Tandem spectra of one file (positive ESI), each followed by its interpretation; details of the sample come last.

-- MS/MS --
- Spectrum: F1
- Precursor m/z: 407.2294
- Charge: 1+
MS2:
86.096:100 C5H12N+
120.081:80 C8H10N+
166.086:31 C9H12NO2+
196.145:26 C10H18N3O+
70.065:23 C4H8N+
132.102:20 C6H14NO2+
231.113:19 C13H15N2O2+
157.134:15 C8H17N2O+
197.129:14 C10H17N2O2+
230.129:13 C13H16N3O+
84.044:13 C4H6NO+
83.060:12 C4H7N2+
214.155:10 C10H20N3O2+
152.107:10 C9H14NO+
129.066:8 C5H9N2O2+
72.081:8 C4H10N+
389.218:7 C20H29N4O4+ loss of H2O
136.076:7 C8H10NO+
249.123:7 C13H17N2O3+
188.071:7 C11H10NO2+
101.071:6 C4H9N2O+
224.139:6 C11H18N3O2+
186.092:6 C12H12NO+
141.066:6 C6H9N2O2+
215.139:5 C10H19N2O3+
87.100:5
242.150:5 C11H20N3O3+
84.081:5 C5H10N+
167.090:4
180.102:4 C10H14NO2+
-> [M+H]+ of C20H30N4O5; a weak lead is Gln-Leu-Phe, CC(C)CC(NC(=O)C(N)CCC(N)=O)C(=O)NC(Cc1ccccc1)C(=O)O or something close to it. Likely class: Polypeptides. It comes off at 164 s.
Ranked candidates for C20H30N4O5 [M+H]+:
- Gln-Leu-Phe, CC(C)CC(NC(=O)C(N)CCC(N)=O)C(=O)NC(Cc1ccccc1)C(=O)O, p=0.22
- Gln-Ile-Phe, CCC(C)C(NC(=O)C(N)CCC(N)=O)C(=O)NC(Cc1ccccc1)C(=O)O, p=0.07
- not listed, p=0.71

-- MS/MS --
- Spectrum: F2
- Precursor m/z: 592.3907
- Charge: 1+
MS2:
89.060:100 C4H9O2+
133.086:66 C6H13O3+
86.097:63
70.065:38
72.081:29
120.081:22
136.076:13
87.044:12 C4H7O2+
84.045:11
177.113:10 C8H17O4+
129.103:10
87.056:10
215.140:8
132.103:8
229.155:8
409.949:7
84.081:7
503.039:7
102.055:7
212.181:6
555.218:6
433.223:6
203.103:6
103.065:6
91.888:6
117.091:5 C6H13O2+
185.129:5
196.084:5
159.091:5
90.063:5
88.040:5
121.860:5
110.072:4
100.096:4
56.050:4
-> Ion formula probably C26H58NO13+. Likely class: Organooxygen compounds. This scan alone may not settle the call. It comes off at 165 s.

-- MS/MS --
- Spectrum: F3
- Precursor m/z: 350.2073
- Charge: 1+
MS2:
157.134:100 C8H17N2O+
86.097:87 C5H12N+
185.129:38 C9H17N2O2+
120.081:32 C8H10N+
166.086:27 C9H12NO2+
191.118:17 C11H15N2O+
237.123:8 C12H17N2O3+
158.137:6
219.113:5 C12H15N2O2+
70.065:5 C4H8N+
87.100:4
-> Likely Ile-Ala-Phe, CCC(C)C(N)C(=O)NC(C)C(=O)NC(Cc1ccccc1)C(=O)O or a close isomer (C18H27N3O4, [M+H]+). Likely class: Polypeptides. It comes off at 163 s.
Ranked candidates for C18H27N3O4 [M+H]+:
- Ile-Ala-Phe, CCC(C)C(N)C(=O)NC(C)C(=O)NC(Cc1ccccc1)C(=O)O, p=0.71
- Leu-Ala-Phe, CC(C)CC(N)C(=O)NC(C)C(=O)NC(Cc1ccccc1)C(=O)O, p=0.06
- not listed, p=0.23

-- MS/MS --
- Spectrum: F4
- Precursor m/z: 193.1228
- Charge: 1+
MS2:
133.101:100 C10H13+ loss of C2H4O2
147.117:37 C11H15+ loss of CH2O2
135.117:32 C10H15+ loss of C2H2O2
170.973:24
193.123:21 C12H17O2+ (precursor)
135.044:20 C8H7O2+ loss of C4H10
105.070:19 C8H9+ loss of C4H8O2
93.070:15 C7H9+
107.086:15 C8H11+ loss of C4H6O2
142.978:12
91.054:11 C7H7+
89.060:11
175.112:10 C12H15O+ loss of H2O
131.086:10 C10H11+ loss of C2H6O2
134.105:10
119.086:9 C9H11+ loss of C3H6O2
95.086:9 C7H11+ loss of C5H6O2
164.108:8
141.971:8
81.070:8 C6H9+
149.060:7 C9H9O2+ loss of C3H8
67.055:7 C5H7+
58.066:7
79.055:7 C6H7+
165.128:6 C11H17O+ loss of CO
120.081:6
152.071:6
149.096:5 C10H13O+ loss of C2H4O
121.065:5 C8H9O+ loss of C4H8O
138.067:5
176.071:4
148.121:4
128.020:4
135.081:4 C9H11O+ loss of C3H6O
156.958:4
149.133:4 C11H17+ loss of CO2
-> C12H17O2+; most likely C12H16O2 as [M+H]+. No structure assigned. It comes off at 160 s.

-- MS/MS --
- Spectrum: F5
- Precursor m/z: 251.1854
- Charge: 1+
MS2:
59.050:100 C3H7O+
117.091:16 C6H13O2+
235.108:11
57.034:7 C3H5O+
-> Tentatively Tetrapropylene glycol, CC(O)COC(C)COC(C)COC(C)CO (C12H26O5, [M+H]+). It comes off at 164 s.
Ranked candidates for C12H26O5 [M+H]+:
- Tetrapropylene glycol, CC(O)COC(C)COC(C)COC(C)CO, p=0.52
- CC(O)COCC(C)OC(C)COCC(C)O, p=0.07
- 1-[2-[2-(2-hydroxypropoxy)propoxy]propoxy]propan-2-ol, CC(O)COCC(C)OCC(C)OCC(C)O, p=0.06
- 3-[3-[3-(3-hydroxypropoxy)propoxy]propoxy]propan-1-ol, OCCCOCCCOCCCOCCCO, p=0.04
- not listed, p=0.31

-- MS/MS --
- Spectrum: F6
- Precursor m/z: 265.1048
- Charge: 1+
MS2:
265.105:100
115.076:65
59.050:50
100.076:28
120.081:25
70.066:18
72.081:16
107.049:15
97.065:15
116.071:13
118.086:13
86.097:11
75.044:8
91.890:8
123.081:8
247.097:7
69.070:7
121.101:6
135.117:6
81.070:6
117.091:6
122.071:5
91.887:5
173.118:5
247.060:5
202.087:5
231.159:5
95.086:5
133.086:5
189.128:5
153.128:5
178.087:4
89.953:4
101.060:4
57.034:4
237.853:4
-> Formula candidates: C10H13N6O3+ (90% of fragment height). Top candidate: [M+H]+ of C10H12N6O3. Under C10H13N6O3+: assigned ions: 122.071 C6H8N3+, 116.071 C5H10NO2+, 115.076 C6H11O2+, 101.060 C5H9O2+, 100.076 C5H10NO+, 97.065 C6H9O+, 81.070 C6H9+, 75.044 C3H7O2+, 72.081 C4H10N+, 70.066 C4H8N+, 69.070 C5H9+, 59.050 C3H7O+, 57.034 C3H5O+. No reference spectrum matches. It comes off at 163 s.

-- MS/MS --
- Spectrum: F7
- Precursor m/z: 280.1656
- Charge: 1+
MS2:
235.108:100 C12H15N2O3+ loss of C2H7N
217.097:20 C12H13N2O2+ loss of C2H9NO
236.111:14
120.081:12 C8H10N+
191.082:10 C10H11N2O2+ loss of C4H11NO
86.097:6 C5H12N+
149.024:4 C8H5O3+
-> Ion formula probably C14H22N3O3+. It comes off at 166 s.

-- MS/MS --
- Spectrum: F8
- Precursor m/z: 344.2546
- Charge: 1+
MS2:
86.096:100 C5H12N+
185.165:56 C10H21N2O+
72.081:34 C4H10N+
213.160:22 C11H21N2O2+
204.063:21
199.181:17 C11H23N2O+
227.175:8 C12H23N2O2+
231.170:6 C11H23N2O3+
186.169:6
87.100:6
245.186:5 C12H25N2O3+ loss of C5H9NO
-> [M+H]+ of C17H33N3O4; a weak lead is Val-Leu-Ile, CCC(C)C(NC(=O)C(CC(C)C)NC(=O)C(N)C(C)C)C(=O)O or something close to it. Likely class: Polypeptides. It comes off at 161 s.
Ranked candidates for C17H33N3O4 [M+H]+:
- Val-Ile-Ile, CCC(C)C(NC(=O)C(NC(=O)C(N)C(C)C)C(C)CC)C(=O)O, p=0.06
- Val-Ile-Leu, CCC(C)C(NC(=O)C(N)C(C)C)C(=O)NC(CC(C)C)C(=O)O, p=0.04
- Val-Leu-Ile, CCC(C)C(NC(=O)C(CC(C)C)NC(=O)C(N)C(C)C)C(=O)O, p=0.03
- not listed, p=0.87

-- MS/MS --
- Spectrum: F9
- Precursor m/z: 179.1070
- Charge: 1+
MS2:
119.086:100 C9H11+ loss of C2H4O2
133.102:26 C10H13+ loss of CH2O2
91.054:19 C7H7+ loss of C4H8O2
179.107:18 C11H15O2+ (precursor)
137.096:13 C9H13O+ loss of C2H2O
161.096:12 C11H13O+ loss of H2O
120.089:11
111.969:9
105.070:6 C8H9+ loss of C3H6O2
117.070:5 C9H9+ loss of C2H6O2
-> C11H15O2+; most likely C11H14O2 as [M+H]+. No structure assigned. It comes off at 159 s.

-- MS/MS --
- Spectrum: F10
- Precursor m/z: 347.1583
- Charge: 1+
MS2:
347.158:100 C16H24N2NaO5+ (precursor)
204.063:28 C9H11NNaO3+
86.097:25 C5H12N+
120.081:13 C8H10N+
72.081:12 C4H10N+
222.074:11 C9H13NNaO4+
84.081:11 C5H10N+
70.065:10 C4H8N+
91.888:8
148.074:8 C7H11NNaO+
235.108:7 C12H15N2O3+
123.044:7 C7H7O2+
89.060:7 C4H9O2+
95.086:5 C7H11+
110.071:4
149.060:4 C9H9O2+
132.102:4 C6H14NO2+
260.155:4
116.071:4 C5H10NO2+
166.086:4 C9H12NO2+
202.219:4
156.137:4
165.054:4 C9H9O3+
114.940:4
69.070:4 C5H9+
87.079:3
85.028:3 C4H5O2+
50.038:3
70.905:3
-> Ion formula probably C16H24N2NaO5+. Another ion of the same compound would help confirm this. It comes off at 165 s.

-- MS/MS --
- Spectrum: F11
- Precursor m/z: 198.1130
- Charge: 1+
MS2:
124.076:100 C7H10NO+ loss of C3H6O2
198.113:55 C10H16NO3+ (precursor)
138.092:18 C8H12NO+ loss of C2H4O2
128.951:16
116.071:12 C5H10NO2+ loss of C5H6O
166.086:12 C9H12NO2+ loss of CH4O
106.992:11
125.003:11
158.003:11
110.060:8 C6H8NO+ loss of C4H8O2
152.107:7 C9H14NO+ loss of CH2O2
74.097:7 C4H12N+
125.079:6
135.117:5
70.065:5 C4H8N+
158.961:5
170.178:5
135.946:5
93.070:4 C7H9+
-> C10H16NO3+; most likely C10H15NO3 as [M+H]+. No structure assigned. It comes off at 172 s.
Ranked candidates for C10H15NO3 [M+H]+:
- 2-Carbomethoxytropinone, COC(=O)C1C(=O)CC2CCC1N2C, p=0.08
- (4-ethyl-1-methyl-5-oxo-2H-pyrrol-2-yl) propanoate, CCC(=O)OC1C=C(CC)C(=O)N1C, p=0.03
- not listed, p=0.89

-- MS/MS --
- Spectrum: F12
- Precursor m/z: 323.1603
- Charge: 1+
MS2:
164.071:100 C9H10NO2+
182.082:83 C9H12NO3+
124.076:18 C7H10NO+
165.074:8
136.076:8 C8H10NO+
183.085:7
-> Ion formula probably C16H23N2O5+. It comes off at 161 s.

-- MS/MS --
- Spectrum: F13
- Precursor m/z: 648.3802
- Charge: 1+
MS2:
89.060:100 C4H9O2+
133.086:55 C6H13O3+
87.044:31 C4H7O2+
99.044:27 C5H7O2+
86.097:24
155.070:18 C8H11O3+
111.044:16 C6H7O2+
70.065:14
72.081:11
69.034:11 C4H5O+
173.081:10 C8H13O4+
110.071:10
177.112:9 C8H17O4+
120.081:9
131.071:7 C6H11O3+
84.081:6
125.060:5 C7H9O2+
136.076:5
90.063:5
84.044:4
415.001:4
83.049:4 C5H7O+
-> Ion formula probably C28H58NO15+. It comes off at 167 s.

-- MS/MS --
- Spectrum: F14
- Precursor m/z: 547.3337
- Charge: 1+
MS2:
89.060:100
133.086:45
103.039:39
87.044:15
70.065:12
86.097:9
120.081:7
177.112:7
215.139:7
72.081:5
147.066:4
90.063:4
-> By mass alone: 133.086 C6H13O3+, 120.081 C8H10N+, 103.039 C4H7O3+, 89.060 C4H9O2+, 87.044 C4H7O2+, 86.097 C5H12N+, 70.065 C4H8N+. Formula candidates: C25H47N4O9+ (94% of fragment height). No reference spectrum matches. It comes off at 164 s.

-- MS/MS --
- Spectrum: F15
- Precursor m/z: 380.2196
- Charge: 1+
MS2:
205.101:100 C16H13+
187.145:81 C9H19N2O2+
128.071:46 C6H10NO2+
86.097:44 C5H12N+
120.081:40 C8H10N+
221.128:37 C12H17N2O2+
317.153:36
215.139:16 C10H19N2O3+
249.123:14 C13H17N2O3+
149.075:14
176.107:13 C11H14NO+
206.104:13
166.087:12 C9H12NO2+
101.071:12 C4H9N2O+
74.060:12 C3H8NO+
70.065:11 C4H8N+
84.081:9 C5H10N+
143.118:9 C7H15N2O+
116.071:9 C5H10NO2+
188.148:8
72.081:8 C4H10N+
169.134:8 C9H17N2O+
132.102:8 C6H14NO2+
124.076:6 C7H10NO+
222.132:5
177.102:5 C10H13N2O+
84.045:4 C4H6NO+
142.123:4 C8H16NO+
318.157:4
121.084:4
184.096:4 C9H14NO3+
-> [M+H]+ of C19H29N3O5; a weak lead is Thr-Ile-Phe, CCC(C)C(NC(=O)C(N)C(C)O)C(=O)NC(Cc1ccccc1)C(=O)O or something close to it. Likely class: Polypeptides. It comes off at 166 s.

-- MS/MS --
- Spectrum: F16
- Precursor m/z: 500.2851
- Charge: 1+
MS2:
86.097:100
285.185:56
173.129:33
70.066:27
157.133:23
72.081:23
85.029:22 C4H5O2+
201.124:19
239.179:18 C18H23+
185.128:17
120.081:12
286.188:12
254.150:12
303.196:11 C19H27O3+
107.086:11 C8H11+
143.118:10
136.076:10
129.103:10
229.155:10
272.161:9
229.122:9 C15H17O2+
84.045:8
171.113:8
84.081:8
132.102:6
227.176:6
101.071:6
199.181:6
339.239:5 C16H35O7+
215.139:5
81.070:5 C6H9+
187.144:5
110.071:5
267.175:5 C19H23O+
185.165:5
116.071:5
-> Ion formula probably C25H42NO9+. This scan alone may not settle the call. It comes off at 170 s.

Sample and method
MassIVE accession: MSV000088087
